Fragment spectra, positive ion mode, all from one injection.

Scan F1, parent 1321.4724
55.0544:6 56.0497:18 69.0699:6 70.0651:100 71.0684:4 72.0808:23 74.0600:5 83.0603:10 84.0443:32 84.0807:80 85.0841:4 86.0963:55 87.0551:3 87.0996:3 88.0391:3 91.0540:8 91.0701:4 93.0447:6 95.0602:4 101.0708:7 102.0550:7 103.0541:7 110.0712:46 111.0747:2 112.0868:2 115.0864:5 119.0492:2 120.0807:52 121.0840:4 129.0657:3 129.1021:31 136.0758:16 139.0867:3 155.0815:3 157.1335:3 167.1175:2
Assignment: Fragments with one fitting formula: 136.0758 C8H10NO+, 129.1021 C6H13N2O+, 120.0807 C8H10N+, 110.0712 C5H8N3+, 103.0541 C8H7+, 102.0550 C4H8NO2+, 101.0708 C4H9N2O+, 93.0447 C5H5N2+, 91.0540 C7H7+, 86.0963 C5H12N+, 84.0807 C5H10N+, 84.0443 C4H6NO+, 83.0603 C4H7N2+, 74.0600 C3H8NO+, 72.0808 C4H10N+, 70.0651 C4H8N+, 69.0699 C5H9+, 56.0497 C3H6N+, 55.0544 C4H7+. Often a marker: 136.0758 (tyrosine immonium), 120.0807 (phenylalanine immonium), 110.0712 (histidine immonium); isomers are possible. Formula: undetermined. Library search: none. Observed at 4.9 min.

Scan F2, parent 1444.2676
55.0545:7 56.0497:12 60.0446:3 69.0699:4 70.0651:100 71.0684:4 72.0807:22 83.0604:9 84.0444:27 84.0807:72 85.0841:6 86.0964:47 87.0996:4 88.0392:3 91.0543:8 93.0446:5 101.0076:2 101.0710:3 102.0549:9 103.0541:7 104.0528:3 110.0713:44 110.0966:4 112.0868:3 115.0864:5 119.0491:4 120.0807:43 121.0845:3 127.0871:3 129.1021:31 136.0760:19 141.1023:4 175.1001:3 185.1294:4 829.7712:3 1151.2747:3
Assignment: Fragments with one fitting formula: 136.0760 C8H10NO+, 129.1021 C6H13N2O+, 120.0807 C8H10N+, 115.0864 C5H11N2O+, 110.0713 C5H8N3+, 103.0541 C8H7+, 102.0549 C4H8NO2+, 93.0446 C5H5N2+, 91.0543 C7H7+, 86.0964 C5H12N+, 84.0807 C5H10N+, 84.0444 C4H6NO+, 83.0604 C4H7N2+, 72.0807 C4H10N+, 70.0651 C4H8N+, 56.0497 C3H6N+, 55.0545 C4H7+. Often a marker: 136.0760 (tyrosine immonium), 120.0807 (phenylalanine immonium), 110.0713 (histidine immonium); isomers are possible. Formula: undetermined. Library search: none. Observed at 4.9 min.

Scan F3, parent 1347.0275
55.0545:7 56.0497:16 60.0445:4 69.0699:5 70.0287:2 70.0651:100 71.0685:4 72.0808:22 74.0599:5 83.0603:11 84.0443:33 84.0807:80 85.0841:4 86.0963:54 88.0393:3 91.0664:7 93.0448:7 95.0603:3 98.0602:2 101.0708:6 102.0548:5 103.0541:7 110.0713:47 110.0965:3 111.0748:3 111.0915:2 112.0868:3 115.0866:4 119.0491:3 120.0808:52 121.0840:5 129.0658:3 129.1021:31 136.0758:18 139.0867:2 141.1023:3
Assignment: Fragments with one fitting formula: 136.0758 C8H10NO+, 129.1021 C6H13N2O+, 120.0808 C8H10N+, 110.0713 C5H8N3+, 103.0541 C8H7+, 102.0548 C4H8NO2+, 101.0708 C4H9N2O+, 93.0448 C5H5N2+, 86.0963 C5H12N+, 84.0807 C5H10N+, 84.0443 C4H6NO+, 83.0603 C4H7N2+, 72.0808 C4H10N+, 70.0651 C4H8N+, 56.0497 C3H6N+, 55.0545 C4H7+. Often a marker: 136.0758 (tyrosine immonium), 120.0808 (phenylalanine immonium), 110.0713 (histidine immonium); isomers are possible. Formula: undetermined. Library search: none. Observed at 4.9 min.

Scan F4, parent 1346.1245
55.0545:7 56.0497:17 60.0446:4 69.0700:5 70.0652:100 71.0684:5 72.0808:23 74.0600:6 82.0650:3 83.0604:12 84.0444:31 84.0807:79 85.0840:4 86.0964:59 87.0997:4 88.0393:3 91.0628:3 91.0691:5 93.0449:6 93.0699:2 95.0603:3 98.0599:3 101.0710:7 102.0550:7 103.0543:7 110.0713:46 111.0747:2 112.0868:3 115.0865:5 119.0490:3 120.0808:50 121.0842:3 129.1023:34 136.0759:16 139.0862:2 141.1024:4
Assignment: Fragments with one fitting formula: 136.0759 C8H10NO+, 129.1023 C6H13N2O+, 120.0808 C8H10N+, 115.0865 C5H11N2O+, 110.0713 C5H8N3+, 103.0543 C8H7+, 102.0550 C4H8NO2+, 101.0710 C4H9N2O+, 93.0449 C5H5N2+, 86.0964 C5H12N+, 84.0807 C5H10N+, 84.0444 C4H6NO+, 83.0604 C4H7N2+, 74.0600 C3H8NO+, 72.0808 C4H10N+, 70.0652 C4H8N+, 56.0497 C3H6N+, 55.0545 C4H7+. Often a marker: 136.0759 (tyrosine immonium), 120.0808 (phenylalanine immonium), 110.0713 (histidine immonium); isomers are possible. Formula: undetermined. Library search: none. Observed at 4.9 min.

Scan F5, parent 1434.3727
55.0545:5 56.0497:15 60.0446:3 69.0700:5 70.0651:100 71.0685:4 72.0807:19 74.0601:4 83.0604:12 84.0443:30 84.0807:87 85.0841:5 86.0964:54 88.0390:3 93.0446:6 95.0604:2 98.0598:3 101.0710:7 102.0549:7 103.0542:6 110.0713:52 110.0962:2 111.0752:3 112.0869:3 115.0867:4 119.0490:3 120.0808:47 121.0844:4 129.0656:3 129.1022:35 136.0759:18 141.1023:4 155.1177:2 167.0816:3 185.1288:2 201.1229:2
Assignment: Fragments with one fitting formula: 136.0759 C8H10NO+, 129.1022 C6H13N2O+, 120.0808 C8H10N+, 110.0713 C5H8N3+, 103.0542 C8H7+, 102.0549 C4H8NO2+, 101.0710 C4H9N2O+, 93.0446 C5H5N2+, 86.0964 C5H12N+, 84.0807 C5H10N+, 84.0443 C4H6NO+, 83.0604 C4H7N2+, 72.0807 C4H10N+, 70.0651 C4H8N+, 56.0497 C3H6N+, 55.0545 C4H7+. Often a marker: 136.0759 (tyrosine immonium), 120.0808 (phenylalanine immonium), 110.0713 (histidine immonium); isomers are possible. Formula: undetermined. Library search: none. Observed at 4.9 min.

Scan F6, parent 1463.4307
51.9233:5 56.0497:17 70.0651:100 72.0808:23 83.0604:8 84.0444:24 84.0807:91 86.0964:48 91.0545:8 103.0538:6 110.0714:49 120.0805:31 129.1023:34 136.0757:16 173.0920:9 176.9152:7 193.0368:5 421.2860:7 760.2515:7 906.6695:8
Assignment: Fragments with one fitting formula: 173.0920 C7H13N2O3+, 136.0757 C8H10NO+, 129.1023 C6H13N2O+, 120.0805 C8H10N+, 110.0714 C5H8N3+, 103.0538 C8H7+, 91.0545 C7H7+, 86.0964 C5H12N+, 84.0807 C5H10N+, 84.0444 C4H6NO+, 83.0604 C4H7N2+, 72.0808 C4H10N+, 70.0651 C4H8N+, 56.0497 C3H6N+. Often a marker: 136.0757 (tyrosine immonium), 120.0805 (phenylalanine immonium), 110.0714 (histidine immonium); isomers are possible. Formula: undetermined. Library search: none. Observed at 4.9 min.

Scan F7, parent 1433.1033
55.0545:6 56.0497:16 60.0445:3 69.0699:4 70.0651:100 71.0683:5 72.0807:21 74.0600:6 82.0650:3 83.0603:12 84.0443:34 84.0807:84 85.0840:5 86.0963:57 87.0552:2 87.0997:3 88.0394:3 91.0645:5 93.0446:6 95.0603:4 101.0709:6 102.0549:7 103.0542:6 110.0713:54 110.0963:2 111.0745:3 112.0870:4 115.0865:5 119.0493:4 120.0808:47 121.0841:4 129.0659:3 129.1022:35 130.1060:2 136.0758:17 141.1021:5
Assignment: Fragments with one fitting formula: 136.0758 C8H10NO+, 129.1022 C6H13N2O+, 120.0808 C8H10N+, 110.0713 C5H8N3+, 103.0542 C8H7+, 102.0549 C4H8NO2+, 101.0709 C4H9N2O+, 93.0446 C5H5N2+, 86.0963 C5H12N+, 84.0807 C5H10N+, 84.0443 C4H6NO+, 83.0603 C4H7N2+, 74.0600 C3H8NO+, 72.0807 C4H10N+, 70.0651 C4H8N+, 56.0497 C3H6N+, 55.0545 C4H7+. Often a marker: 136.0758 (tyrosine immonium), 120.0808 (phenylalanine immonium), 110.0713 (histidine immonium); isomers are possible. Formula: undetermined. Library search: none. Observed at 4.9 min.

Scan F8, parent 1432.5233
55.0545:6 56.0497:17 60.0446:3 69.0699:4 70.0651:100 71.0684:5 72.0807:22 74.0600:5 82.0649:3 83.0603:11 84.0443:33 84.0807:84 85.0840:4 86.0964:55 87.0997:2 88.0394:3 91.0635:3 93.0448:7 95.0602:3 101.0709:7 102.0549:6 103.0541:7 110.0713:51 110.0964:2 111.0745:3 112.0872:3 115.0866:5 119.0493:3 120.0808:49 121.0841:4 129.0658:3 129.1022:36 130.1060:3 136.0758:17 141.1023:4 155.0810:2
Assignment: Fragments with one fitting formula: 136.0758 C8H10NO+, 129.1022 C6H13N2O+, 120.0808 C8H10N+, 110.0713 C5H8N3+, 103.0541 C8H7+, 102.0549 C4H8NO2+, 101.0709 C4H9N2O+, 93.0448 C5H5N2+, 86.0964 C5H12N+, 84.0807 C5H10N+, 84.0443 C4H6NO+, 83.0603 C4H7N2+, 74.0600 C3H8NO+, 72.0807 C4H10N+, 70.0651 C4H8N+, 56.0497 C3H6N+, 55.0545 C4H7+. Often a marker: 136.0758 (tyrosine immonium), 120.0808 (phenylalanine immonium), 110.0713 (histidine immonium); isomers are possible. Formula: undetermined. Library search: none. Observed at 4.9 min.

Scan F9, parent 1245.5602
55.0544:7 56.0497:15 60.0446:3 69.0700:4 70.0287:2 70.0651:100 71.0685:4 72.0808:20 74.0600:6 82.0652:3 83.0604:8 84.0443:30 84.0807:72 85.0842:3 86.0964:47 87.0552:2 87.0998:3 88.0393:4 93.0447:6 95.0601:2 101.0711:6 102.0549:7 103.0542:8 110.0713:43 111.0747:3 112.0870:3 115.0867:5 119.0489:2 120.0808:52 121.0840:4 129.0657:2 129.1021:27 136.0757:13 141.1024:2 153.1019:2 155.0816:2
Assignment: Fragments with one fitting formula: 136.0757 C8H10NO+, 129.1021 C6H13N2O+, 120.0808 C8H10N+, 115.0867 C5H11N2O+, 110.0713 C5H8N3+, 103.0542 C8H7+, 102.0549 C4H8NO2+, 101.0711 C4H9N2O+, 93.0447 C5H5N2+, 86.0964 C5H12N+, 84.0807 C5H10N+, 84.0443 C4H6NO+, 83.0604 C4H7N2+, 74.0600 C3H8NO+, 72.0808 C4H10N+, 70.0651 C4H8N+, 56.0497 C3H6N+, 55.0544 C4H7+. Often a marker: 120.0808 (phenylalanine immonium), 110.0713 (histidine immonium), 86.0964 (leucine or isoleucine immonium); isomers are possible. Formula: undetermined. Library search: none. Observed at 4.9 min.

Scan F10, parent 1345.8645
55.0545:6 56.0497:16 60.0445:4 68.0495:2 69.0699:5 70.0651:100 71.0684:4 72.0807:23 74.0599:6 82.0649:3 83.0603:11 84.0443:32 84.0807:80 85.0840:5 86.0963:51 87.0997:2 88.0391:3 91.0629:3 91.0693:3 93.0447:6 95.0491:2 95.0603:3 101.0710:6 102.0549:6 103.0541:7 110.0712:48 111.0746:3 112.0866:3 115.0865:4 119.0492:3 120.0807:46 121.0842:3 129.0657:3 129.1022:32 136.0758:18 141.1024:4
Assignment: Fragments with one fitting formula: 136.0758 C8H10NO+, 129.1022 C6H13N2O+, 120.0807 C8H10N+, 110.0712 C5H8N3+, 103.0541 C8H7+, 102.0549 C4H8NO2+, 101.0710 C4H9N2O+, 93.0447 C5H5N2+, 86.0963 C5H12N+, 84.0807 C5H10N+, 84.0443 C4H6NO+, 83.0603 C4H7N2+, 74.0599 C3H8NO+, 72.0807 C4H10N+, 70.0651 C4H8N+, 69.0699 C5H9+, 56.0497 C3H6N+, 55.0545 C4H7+. Often a marker: 136.0758 (tyrosine immonium), 120.0807 (phenylalanine immonium), 110.0712 (histidine immonium); isomers are possible. Formula: undetermined. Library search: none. Observed at 4.9 min.

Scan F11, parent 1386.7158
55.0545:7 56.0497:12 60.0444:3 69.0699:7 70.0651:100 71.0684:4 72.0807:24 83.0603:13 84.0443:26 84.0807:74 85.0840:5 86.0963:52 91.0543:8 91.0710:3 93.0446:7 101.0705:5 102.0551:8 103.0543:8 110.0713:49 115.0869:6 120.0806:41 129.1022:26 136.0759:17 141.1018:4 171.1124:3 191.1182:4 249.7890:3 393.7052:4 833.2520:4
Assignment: Fragments with one fitting formula: 136.0759 C8H10NO+, 129.1022 C6H13N2O+, 120.0806 C8H10N+, 115.0869 C5H11N2O+, 110.0713 C5H8N3+, 103.0543 C8H7+, 102.0551 C4H8NO2+, 93.0446 C5H5N2+, 91.0543 C7H7+, 86.0963 C5H12N+, 84.0807 C5H10N+, 84.0443 C4H6NO+, 83.0603 C4H7N2+, 72.0807 C4H10N+, 70.0651 C4H8N+, 69.0699 C5H9+, 56.0497 C3H6N+, 55.0545 C4H7+. Often a marker: 136.0759 (tyrosine immonium), 120.0806 (phenylalanine immonium), 110.0713 (histidine immonium); isomers are possible. Formula: undetermined. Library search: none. Observed at 4.9 min.

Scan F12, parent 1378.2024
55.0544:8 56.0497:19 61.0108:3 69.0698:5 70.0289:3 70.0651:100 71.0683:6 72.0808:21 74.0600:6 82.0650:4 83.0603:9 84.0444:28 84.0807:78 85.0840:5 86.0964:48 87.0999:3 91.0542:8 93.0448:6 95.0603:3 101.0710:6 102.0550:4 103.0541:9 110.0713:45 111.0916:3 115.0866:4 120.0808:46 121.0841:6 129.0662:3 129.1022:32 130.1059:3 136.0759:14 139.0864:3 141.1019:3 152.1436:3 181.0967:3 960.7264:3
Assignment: Fragments with one fitting formula: 136.0759 C8H10NO+, 129.1022 C6H13N2O+, 120.0808 C8H10N+, 110.0713 C5H8N3+, 103.0541 C8H7+, 101.0710 C4H9N2O+, 93.0448 C5H5N2+, 91.0542 C7H7+, 86.0964 C5H12N+, 84.0807 C5H10N+, 84.0444 C4H6NO+, 83.0603 C4H7N2+, 74.0600 C3H8NO+, 72.0808 C4H10N+, 70.0651 C4H8N+, 69.0698 C5H9+, 56.0497 C3H6N+, 55.0544 C4H7+. Often a marker: 120.0808 (phenylalanine immonium), 110.0713 (histidine immonium), 86.0964 (leucine or isoleucine immonium); isomers are possible. Formula: undetermined. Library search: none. Observed at 4.9 min.

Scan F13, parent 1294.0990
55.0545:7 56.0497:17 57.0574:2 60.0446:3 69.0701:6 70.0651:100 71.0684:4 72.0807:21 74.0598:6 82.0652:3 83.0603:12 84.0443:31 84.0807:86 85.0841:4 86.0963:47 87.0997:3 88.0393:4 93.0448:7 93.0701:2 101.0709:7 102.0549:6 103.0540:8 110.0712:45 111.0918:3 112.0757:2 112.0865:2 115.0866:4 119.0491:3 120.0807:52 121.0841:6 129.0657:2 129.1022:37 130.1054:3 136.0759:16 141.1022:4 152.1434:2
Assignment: Fragments with one fitting formula: 136.0759 C8H10NO+, 129.1022 C6H13N2O+, 120.0807 C8H10N+, 110.0712 C5H8N3+, 103.0540 C8H7+, 102.0549 C4H8NO2+, 101.0709 C4H9N2O+, 93.0448 C5H5N2+, 86.0963 C5H12N+, 84.0807 C5H10N+, 84.0443 C4H6NO+, 83.0603 C4H7N2+, 74.0598 C3H8NO+, 72.0807 C4H10N+, 70.0651 C4H8N+, 69.0701 C5H9+, 56.0497 C3H6N+, 55.0545 C4H7+. Often a marker: 136.0759 (tyrosine immonium), 120.0807 (phenylalanine immonium), 110.0712 (histidine immonium); isomers are possible. Formula: undetermined. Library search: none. Observed at 4.9 min.

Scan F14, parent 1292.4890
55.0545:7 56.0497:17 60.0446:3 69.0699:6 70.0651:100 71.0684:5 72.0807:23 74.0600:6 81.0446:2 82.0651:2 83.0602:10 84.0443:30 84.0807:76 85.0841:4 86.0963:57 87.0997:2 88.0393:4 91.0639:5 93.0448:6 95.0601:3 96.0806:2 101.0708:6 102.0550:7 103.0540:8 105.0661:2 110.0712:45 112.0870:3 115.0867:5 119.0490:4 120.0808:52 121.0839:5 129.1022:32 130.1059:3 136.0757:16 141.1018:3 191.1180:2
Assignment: Fragments with one fitting formula: 136.0757 C8H10NO+, 129.1022 C6H13N2O+, 120.0808 C8H10N+, 110.0712 C5H8N3+, 103.0540 C8H7+, 102.0550 C4H8NO2+, 101.0708 C4H9N2O+, 93.0448 C5H5N2+, 86.0963 C5H12N+, 84.0807 C5H10N+, 84.0443 C4H6NO+, 83.0602 C4H7N2+, 74.0600 C3H8NO+, 72.0807 C4H10N+, 70.0651 C4H8N+, 69.0699 C5H9+, 56.0497 C3H6N+, 55.0545 C4H7+. Often a marker: 136.0757 (tyrosine immonium), 120.0808 (phenylalanine immonium), 110.0712 (histidine immonium); isomers are possible. Formula: undetermined. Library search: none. Observed at 4.9 min.

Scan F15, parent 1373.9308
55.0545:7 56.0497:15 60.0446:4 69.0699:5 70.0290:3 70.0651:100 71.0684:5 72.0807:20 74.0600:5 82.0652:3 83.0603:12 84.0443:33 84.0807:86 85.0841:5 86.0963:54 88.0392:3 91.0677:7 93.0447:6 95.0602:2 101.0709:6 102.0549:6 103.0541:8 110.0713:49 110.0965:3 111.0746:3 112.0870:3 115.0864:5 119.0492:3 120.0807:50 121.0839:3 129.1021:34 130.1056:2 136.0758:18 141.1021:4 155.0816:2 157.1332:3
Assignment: Fragments with one fitting formula: 136.0758 C8H10NO+, 129.1021 C6H13N2O+, 120.0807 C8H10N+, 115.0864 C5H11N2O+, 110.0713 C5H8N3+, 103.0541 C8H7+, 102.0549 C4H8NO2+, 101.0709 C4H9N2O+, 93.0447 C5H5N2+, 86.0963 C5H12N+, 84.0807 C5H10N+, 84.0443 C4H6NO+, 83.0603 C4H7N2+, 74.0600 C3H8NO+, 72.0807 C4H10N+, 70.0651 C4H8N+, 69.0699 C5H9+, 56.0497 C3H6N+, 55.0545 C4H7+. Often a marker: 136.0758 (tyrosine immonium), 120.0807 (phenylalanine immonium), 110.0713 (histidine immonium); isomers are possible. Formula: undetermined. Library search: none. Observed at 4.9 min.

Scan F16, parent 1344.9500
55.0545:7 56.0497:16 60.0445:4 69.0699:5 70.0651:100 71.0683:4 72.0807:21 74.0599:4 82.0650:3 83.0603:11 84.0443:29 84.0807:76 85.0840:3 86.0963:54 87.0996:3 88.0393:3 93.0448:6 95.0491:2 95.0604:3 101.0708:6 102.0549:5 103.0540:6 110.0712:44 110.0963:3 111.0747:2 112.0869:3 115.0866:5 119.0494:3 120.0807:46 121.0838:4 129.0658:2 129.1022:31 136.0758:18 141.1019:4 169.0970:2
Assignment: Fragments with one fitting formula: 136.0758 C8H10NO+, 129.1022 C6H13N2O+, 120.0807 C8H10N+, 115.0866 C5H11N2O+, 110.0712 C5H8N3+, 103.0540 C8H7+, 101.0708 C4H9N2O+, 93.0448 C5H5N2+, 86.0963 C5H12N+, 84.0807 C5H10N+, 84.0443 C4H6NO+, 83.0603 C4H7N2+, 72.0807 C4H10N+, 70.0651 C4H8N+, 69.0699 C5H9+, 56.0497 C3H6N+, 55.0545 C4H7+. Often a marker: 136.0758 (tyrosine immonium), 120.0807 (phenylalanine immonium), 110.0712 (histidine immonium); isomers are possible. Formula: undetermined. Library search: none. Observed at 4.9 min.

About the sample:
Organism or sample type: Mus musculus
Acquired on: Q Exactive
Extract: 70% methanol
Material: ileum
Data set: BAAT knockout mouse metabolome
Repository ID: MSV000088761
